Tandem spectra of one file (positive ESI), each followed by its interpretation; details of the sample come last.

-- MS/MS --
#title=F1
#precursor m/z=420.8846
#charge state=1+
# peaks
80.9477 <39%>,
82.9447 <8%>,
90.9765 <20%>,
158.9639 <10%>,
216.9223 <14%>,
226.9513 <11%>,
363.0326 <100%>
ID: Likely inorganic or metal-containing ion. Confidence 0.80. RT 1.2 min.

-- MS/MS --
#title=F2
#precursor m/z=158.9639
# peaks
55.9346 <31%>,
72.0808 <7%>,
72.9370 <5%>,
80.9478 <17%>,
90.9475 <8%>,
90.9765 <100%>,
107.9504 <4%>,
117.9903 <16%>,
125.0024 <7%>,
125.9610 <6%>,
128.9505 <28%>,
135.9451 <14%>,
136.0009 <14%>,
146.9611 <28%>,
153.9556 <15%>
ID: Likely inorganic or metal-containing ion. Confidence 0.80. RT 1.2 min.

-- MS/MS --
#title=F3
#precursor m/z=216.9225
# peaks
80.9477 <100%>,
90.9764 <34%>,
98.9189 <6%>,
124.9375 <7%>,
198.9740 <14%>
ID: Likely inorganic or metal-containing ion. Confidence 0.80. RT 1.2 min.

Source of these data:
Source given for the study: environmental samples
This injection: method: laboratory 16; extract: PPL solid-phase extraction; material: algae extract 15% in marine DOM
Dataset: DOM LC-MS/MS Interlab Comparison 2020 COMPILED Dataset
